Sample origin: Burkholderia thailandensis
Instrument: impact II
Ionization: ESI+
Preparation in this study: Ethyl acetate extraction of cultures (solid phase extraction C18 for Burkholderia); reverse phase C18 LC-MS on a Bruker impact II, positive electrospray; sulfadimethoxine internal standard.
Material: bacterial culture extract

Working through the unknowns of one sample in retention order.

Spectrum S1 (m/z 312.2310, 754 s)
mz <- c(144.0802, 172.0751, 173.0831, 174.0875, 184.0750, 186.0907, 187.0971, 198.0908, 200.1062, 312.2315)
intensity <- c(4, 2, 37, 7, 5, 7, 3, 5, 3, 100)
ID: [M+H]+ of C21H29NO; a weak lead is CCCCCCCCC=CCc1[nH]c2ccccc2c(=O)c1C or something close to it. (p = 0.56).
Ranked candidates for C21H29NO [M+H]+: CCCCCCCCC=CCc1[nH]c2ccccc2c(=O)c1C (0.56); CCCCCCCC=CCCc1cc(=O)c2ccccc2n1C (in silico) (0.04); something else (0.40)
Assigned peaks: m/z 144.0802 C10H10N+; m/z 172.0751 C11H10NO+; m/z 173.0831 C11H11NO+•; m/z 184.0750 C12H10NO+; m/z 186.0907 C12H12NO+; m/z 198.0908 C13H12NO+; m/z 200.1062 C13H14NO+; m/z 312.2315 precursor

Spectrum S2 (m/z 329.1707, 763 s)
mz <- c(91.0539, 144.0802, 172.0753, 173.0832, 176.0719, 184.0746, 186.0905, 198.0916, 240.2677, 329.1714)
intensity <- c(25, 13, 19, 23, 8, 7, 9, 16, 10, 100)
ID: Ion formula probably C18H26NaO4+. Another ion of the same compound would help confirm this.

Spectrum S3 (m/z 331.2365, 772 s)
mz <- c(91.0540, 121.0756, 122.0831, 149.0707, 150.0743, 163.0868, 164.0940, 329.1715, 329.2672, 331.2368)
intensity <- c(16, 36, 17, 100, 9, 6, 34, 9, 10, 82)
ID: Ion formula probably C20H31N2O2+. (p = 0.82).
Assigned peaks: m/z 91.0540 C7H7+; m/z 121.0756 C7H9N2+; m/z 122.0831 C7H10N2+•; m/z 149.0707 C8H9N2O+; m/z 163.0868 C9H11N2O+; m/z 164.0940 C9H12N2O+•; m/z 331.2368 precursor

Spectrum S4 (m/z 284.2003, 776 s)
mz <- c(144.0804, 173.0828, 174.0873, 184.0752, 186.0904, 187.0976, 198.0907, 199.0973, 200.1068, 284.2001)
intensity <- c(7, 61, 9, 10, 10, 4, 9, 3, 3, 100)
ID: [M+H]+ of C19H25NO; best candidate, uncertain: 3-methyl-2-[(E)-non-2-enyl]-1H-quinolin-4-one, CCCCCCC=CCc1[nH]c2ccccc2c(=O)c1C. (p = 0.62).
Ranked candidates for C19H25NO [M+H]+: 3-methyl-2-[(E)-non-2-enyl]-1H-quinolin-4-one, CCCCCCC=CCc1[nH]c2ccccc2c(=O)c1C (0.62); 2-methyl-3-[(Z)-non-2-enyl]-1H-quinolin-4-one, CCCCCCC=CCc1c(C)[nH]c2ccccc2c1=O (0.06); something else (0.32)
Assigned peaks: m/z 144.0804 C10H10N+; m/z 173.0828 C11H11NO+•; m/z 184.0752 C12H10NO+; m/z 186.0904 C12H12NO+ (loss of C7H14); m/z 198.0907 C13H12NO+ (loss of C6H14); m/z 200.1068 C13H14NO+ (loss of C6H12); m/z 284.2001 precursor

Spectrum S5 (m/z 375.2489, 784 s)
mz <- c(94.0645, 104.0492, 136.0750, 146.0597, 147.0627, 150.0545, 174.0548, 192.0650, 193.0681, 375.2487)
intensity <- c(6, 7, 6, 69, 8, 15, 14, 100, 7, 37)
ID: Low-mass fragments fit 136.0750 C8H10NO+, 104.0492 C7H6N+, 94.0645 C6H8N+. No confident formula. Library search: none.

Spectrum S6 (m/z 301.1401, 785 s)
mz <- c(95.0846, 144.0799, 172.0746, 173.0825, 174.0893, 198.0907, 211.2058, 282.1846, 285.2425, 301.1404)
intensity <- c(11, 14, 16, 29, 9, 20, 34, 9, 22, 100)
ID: Ion formula C16H22NaO4+; adduct and structure open. Another ion of the same compound would help confirm this.

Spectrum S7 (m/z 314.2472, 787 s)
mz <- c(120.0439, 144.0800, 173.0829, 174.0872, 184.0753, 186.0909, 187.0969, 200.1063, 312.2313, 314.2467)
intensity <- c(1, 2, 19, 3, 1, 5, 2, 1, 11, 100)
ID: [M+H]+ of C21H31NO; probably 3-methyl-2-undecyl-1H-quinolin-4-one, CCCCCCCCCCCc1[nH]c2ccccc2c(=O)c1C or a near isomer. Likely class: Quinolines and derivatives. (p = 0.70).
Ranked candidates for C21H31NO [M+H]+: 3-methyl-2-undecyl-1H-quinolin-4-one, CCCCCCCCCCCc1[nH]c2ccccc2c(=O)c1C (0.70); something else (0.30)
Assigned peaks: m/z 120.0439 C7H6NO+; m/z 144.0800 C10H10N+; m/z 173.0829 C11H11NO+•; m/z 186.0909 C12H12NO+; m/z 200.1063 C13H14NO+; m/z 314.2467 precursor

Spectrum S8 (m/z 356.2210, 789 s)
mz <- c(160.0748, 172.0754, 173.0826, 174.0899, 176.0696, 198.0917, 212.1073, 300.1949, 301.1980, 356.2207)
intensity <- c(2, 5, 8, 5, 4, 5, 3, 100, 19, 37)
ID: Ion formula probably C22H30NO3+. (p = 0.81).
Assigned peaks: m/z 172.0754 C11H10NO+; m/z 174.0899 C11H12NO+; m/z 176.0696 C10H10NO2+; m/z 300.1949 C19H26NO2+ (loss of C3H4O); m/z 356.2207 precursor
